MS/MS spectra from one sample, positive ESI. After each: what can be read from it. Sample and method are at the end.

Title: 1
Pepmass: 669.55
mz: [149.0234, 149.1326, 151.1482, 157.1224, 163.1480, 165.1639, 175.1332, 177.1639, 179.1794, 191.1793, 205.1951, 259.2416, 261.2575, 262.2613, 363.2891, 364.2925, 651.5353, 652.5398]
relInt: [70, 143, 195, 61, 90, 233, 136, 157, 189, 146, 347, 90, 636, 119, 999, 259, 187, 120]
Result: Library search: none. No confident formula. By mass alone: 165.1639 C12H21+, 151.1482 C11H19+, 149.1326 C11H17+. Observed at 60.4 min.

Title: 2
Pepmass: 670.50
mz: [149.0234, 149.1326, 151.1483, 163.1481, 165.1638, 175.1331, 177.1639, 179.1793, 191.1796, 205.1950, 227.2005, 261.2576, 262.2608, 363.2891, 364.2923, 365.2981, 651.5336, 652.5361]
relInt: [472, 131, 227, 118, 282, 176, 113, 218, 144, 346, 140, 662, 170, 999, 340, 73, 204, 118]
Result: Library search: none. No confident formula. By mass alone: 151.1483 C11H19+, 149.1326 C11H17+. Observed at 60.4 min.

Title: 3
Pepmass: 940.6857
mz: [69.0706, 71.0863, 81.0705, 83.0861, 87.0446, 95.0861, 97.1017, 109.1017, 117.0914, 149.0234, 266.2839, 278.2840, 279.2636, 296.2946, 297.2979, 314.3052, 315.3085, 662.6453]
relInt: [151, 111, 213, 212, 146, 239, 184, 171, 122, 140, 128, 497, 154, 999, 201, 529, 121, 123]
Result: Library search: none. No confident formula. By mass alone: 117.0914 C6H13O2+, 109.1017 C8H13+, 97.1017 C7H13+, 95.0861 C7H11+, 87.0446 C4H7O2+, 83.0861 C6H11+, 81.0705 C6H9+, 71.0863 C5H11+, 69.0706 C5H9+. Observed at 60.4 min.

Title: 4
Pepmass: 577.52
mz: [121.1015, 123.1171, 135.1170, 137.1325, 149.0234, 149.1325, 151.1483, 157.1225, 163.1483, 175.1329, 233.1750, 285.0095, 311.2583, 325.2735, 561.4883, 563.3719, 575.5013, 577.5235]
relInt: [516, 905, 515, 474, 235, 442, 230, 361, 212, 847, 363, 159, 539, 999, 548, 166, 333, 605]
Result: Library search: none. No confident formula. By mass alone: 163.1483 C12H19+, 151.1483 C11H19+, 149.1325 C11H17+, 137.1325 C10H17+, 135.1170 C10H15+, 123.1171 C9H15+, 121.1015 C9H13+. Observed at 60.5 min.

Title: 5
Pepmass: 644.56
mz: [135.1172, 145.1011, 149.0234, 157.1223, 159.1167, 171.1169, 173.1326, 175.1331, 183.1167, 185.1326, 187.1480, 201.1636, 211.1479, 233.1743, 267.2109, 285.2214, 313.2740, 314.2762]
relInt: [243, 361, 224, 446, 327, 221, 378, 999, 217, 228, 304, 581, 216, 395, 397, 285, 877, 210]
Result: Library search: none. No confident formula. By mass alone: 173.1326 C13H17+, 135.1172 C10H15+. Observed at 60.5 min.

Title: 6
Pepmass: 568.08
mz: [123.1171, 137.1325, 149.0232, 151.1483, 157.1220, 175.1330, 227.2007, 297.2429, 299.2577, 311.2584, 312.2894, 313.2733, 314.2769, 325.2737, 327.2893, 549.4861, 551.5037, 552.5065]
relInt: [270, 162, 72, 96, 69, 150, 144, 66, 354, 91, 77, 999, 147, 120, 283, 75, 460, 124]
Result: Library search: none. No confident formula. By mass alone: 151.1483 C11H19+, 137.1325 C10H17+, 123.1171 C9H15+. Observed at 60.4 min.

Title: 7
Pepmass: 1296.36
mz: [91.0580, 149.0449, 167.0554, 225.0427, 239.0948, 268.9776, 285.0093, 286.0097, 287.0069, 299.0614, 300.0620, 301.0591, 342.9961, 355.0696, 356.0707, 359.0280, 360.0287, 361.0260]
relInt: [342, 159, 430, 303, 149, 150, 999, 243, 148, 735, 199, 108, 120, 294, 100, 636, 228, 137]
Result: Likely siloxane background ion. Observed at 60.4 min.

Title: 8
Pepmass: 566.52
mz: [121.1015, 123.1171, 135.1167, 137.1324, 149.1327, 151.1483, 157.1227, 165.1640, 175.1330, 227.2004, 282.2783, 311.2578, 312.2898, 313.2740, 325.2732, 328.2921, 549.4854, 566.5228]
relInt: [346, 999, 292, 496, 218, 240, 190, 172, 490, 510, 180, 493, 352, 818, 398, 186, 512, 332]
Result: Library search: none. No confident formula. By mass alone: 165.1640 C12H21+, 157.1227 C9H17O2+, 151.1483 C11H19+, 149.1327 C11H17+, 123.1171 C9H15+, 121.1015 C9H13+. Observed at 60.4 min.

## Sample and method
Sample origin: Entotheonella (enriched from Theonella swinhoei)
Acquired on: Q Exactive
Title: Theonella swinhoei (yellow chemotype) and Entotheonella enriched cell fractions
